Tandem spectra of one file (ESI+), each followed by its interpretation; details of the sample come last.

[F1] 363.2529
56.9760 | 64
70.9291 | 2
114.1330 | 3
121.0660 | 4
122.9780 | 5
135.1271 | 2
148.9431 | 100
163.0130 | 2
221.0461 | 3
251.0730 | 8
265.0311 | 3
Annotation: Best ion formula, uncertain: C22H35O4+. Some main peaks are unassigned, so the spectrum may be mixed. Eluted at 3.1 min.

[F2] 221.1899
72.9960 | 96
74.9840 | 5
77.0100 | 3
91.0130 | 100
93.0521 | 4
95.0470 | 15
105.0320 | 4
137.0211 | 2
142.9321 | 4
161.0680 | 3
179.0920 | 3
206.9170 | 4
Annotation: Likely siloxane background ion. A better scan would help confirm this. Estimated probability 0.93. Eluted at 3.1 min.

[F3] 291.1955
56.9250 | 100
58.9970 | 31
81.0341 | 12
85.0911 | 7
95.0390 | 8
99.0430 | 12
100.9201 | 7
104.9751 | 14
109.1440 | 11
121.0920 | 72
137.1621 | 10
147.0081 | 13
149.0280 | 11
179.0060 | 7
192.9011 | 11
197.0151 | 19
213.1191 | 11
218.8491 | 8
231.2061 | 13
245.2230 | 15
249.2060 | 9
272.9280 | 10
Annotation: Best ion formula, uncertain: C18H27O3+. Some main peaks are unassigned, so the spectrum may be mixed. Eluted at 3.1 min.

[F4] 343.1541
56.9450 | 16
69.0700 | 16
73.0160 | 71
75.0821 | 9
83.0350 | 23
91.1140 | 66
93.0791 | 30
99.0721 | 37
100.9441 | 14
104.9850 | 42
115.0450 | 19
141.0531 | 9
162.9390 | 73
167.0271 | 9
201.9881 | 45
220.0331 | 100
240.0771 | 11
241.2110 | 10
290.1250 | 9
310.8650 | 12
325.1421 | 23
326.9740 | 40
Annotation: Best ion formula, uncertain: C20H23O5+. Some main peaks are unassigned, so the spectrum may be mixed. Eluted at 3.1 min.

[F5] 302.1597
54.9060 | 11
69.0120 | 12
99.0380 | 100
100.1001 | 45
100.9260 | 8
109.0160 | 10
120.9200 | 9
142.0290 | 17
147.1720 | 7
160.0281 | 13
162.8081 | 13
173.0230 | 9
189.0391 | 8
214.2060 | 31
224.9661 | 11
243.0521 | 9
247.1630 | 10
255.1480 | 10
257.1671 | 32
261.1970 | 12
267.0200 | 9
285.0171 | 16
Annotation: Ion formula C14H24NO6+; adduct and structure open. A better scan would help confirm this. Some main peaks are unassigned, so the spectrum may be mixed. Eluted at 3.1 min.

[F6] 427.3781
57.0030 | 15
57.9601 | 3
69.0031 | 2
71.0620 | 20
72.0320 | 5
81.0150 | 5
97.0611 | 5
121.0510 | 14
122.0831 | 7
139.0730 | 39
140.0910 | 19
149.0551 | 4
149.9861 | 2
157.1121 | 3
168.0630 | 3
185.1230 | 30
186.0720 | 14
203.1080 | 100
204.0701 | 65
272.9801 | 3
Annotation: Best ion formula, uncertain: C26H51O4+. A better scan would help confirm this. Some main peaks are unassigned, so the spectrum may be mixed. Eluted at 3.1 min.

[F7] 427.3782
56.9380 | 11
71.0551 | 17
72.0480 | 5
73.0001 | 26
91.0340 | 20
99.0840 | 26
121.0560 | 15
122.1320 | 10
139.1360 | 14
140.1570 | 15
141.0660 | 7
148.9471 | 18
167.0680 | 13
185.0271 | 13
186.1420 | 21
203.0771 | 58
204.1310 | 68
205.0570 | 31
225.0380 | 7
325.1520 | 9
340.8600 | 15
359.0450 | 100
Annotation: Ion formula C26H51O4+; adduct and structure open. A better scan would help confirm this. Some main peaks are unassigned, so the spectrum may be mixed. Eluted at 3.1 min.

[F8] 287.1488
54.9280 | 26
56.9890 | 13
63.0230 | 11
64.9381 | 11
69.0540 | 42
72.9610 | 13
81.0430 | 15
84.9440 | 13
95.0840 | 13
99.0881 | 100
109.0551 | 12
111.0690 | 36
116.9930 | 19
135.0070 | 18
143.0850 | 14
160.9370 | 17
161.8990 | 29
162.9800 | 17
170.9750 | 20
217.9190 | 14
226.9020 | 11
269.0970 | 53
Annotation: Formula: undetermined. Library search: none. Eluted at 3.1 min.

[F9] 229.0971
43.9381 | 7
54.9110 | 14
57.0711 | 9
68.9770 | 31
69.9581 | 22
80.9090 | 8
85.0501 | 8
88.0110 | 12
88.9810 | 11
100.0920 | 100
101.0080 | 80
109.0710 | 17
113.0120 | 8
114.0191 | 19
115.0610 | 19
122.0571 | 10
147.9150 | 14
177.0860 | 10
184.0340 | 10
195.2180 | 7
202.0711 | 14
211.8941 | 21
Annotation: Best ion formula, uncertain: C13H13N2O2+. A better scan would help confirm this. Some main peaks are unassigned, so the spectrum may be mixed. Eluted at 3.1 min.

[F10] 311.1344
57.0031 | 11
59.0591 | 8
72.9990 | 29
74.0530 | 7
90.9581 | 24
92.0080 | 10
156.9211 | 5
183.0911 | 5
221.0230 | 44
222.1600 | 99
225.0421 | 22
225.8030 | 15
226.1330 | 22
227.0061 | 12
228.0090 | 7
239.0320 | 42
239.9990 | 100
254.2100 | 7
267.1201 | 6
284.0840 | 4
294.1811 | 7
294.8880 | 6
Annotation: Likely siloxane background ion. A better scan would help confirm this. Estimated probability 0.93. Eluted at 3.1 min.

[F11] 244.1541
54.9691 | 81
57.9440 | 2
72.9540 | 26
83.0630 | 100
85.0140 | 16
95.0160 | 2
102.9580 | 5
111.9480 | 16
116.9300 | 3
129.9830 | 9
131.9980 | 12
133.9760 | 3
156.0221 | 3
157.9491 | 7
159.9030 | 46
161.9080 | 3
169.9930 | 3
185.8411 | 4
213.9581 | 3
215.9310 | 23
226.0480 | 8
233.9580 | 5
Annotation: Ion formula C12H22NO4+; adduct and structure open. A better scan would help confirm this. Some main peaks are unassigned, so the spectrum may be mixed. Eluted at 3.1 min.

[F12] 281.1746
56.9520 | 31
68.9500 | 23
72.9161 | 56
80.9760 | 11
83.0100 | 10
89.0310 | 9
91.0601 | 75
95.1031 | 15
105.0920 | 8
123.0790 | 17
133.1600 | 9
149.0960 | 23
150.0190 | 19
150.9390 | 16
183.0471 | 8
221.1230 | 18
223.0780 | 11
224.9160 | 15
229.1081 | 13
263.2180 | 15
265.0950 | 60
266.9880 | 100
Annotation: Best ion formula, uncertain: C16H25O4+. Some main peaks are unassigned, so the spectrum may be mixed. Eluted at 3.1 min.

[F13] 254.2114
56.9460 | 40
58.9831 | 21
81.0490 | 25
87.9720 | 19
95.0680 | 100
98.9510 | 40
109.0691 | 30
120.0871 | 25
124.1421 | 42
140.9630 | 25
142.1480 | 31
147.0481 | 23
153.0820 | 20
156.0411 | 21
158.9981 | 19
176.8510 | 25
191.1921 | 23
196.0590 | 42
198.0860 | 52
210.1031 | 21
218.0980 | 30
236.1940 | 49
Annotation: Best ion formula, uncertain: C15H28NO2+. Eluted at 3.1 min.

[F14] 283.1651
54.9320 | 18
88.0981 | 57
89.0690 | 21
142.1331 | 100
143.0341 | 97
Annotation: Best ion formula, uncertain: C14H23N2O4+. A better scan would help confirm this. Eluted at 3.1 min.

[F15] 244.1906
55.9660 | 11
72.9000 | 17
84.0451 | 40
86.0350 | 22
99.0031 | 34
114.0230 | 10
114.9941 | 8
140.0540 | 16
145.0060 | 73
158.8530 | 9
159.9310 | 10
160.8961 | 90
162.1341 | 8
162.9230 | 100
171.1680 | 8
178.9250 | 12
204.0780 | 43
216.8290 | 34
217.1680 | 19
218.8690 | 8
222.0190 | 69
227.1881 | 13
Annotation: Best ion formula, uncertain: C13H26NO3+. Some main peaks are unassigned, so the spectrum may be mixed. Eluted at 3.1 min.

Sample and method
Source: Homo sapiens
Acquired on: Orbitrap Eclipse
Study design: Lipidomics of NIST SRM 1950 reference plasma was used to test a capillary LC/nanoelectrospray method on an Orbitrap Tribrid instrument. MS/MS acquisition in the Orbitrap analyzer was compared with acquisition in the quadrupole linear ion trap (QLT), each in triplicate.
Method: MS/MS in quadrupole linear ion trap
Material: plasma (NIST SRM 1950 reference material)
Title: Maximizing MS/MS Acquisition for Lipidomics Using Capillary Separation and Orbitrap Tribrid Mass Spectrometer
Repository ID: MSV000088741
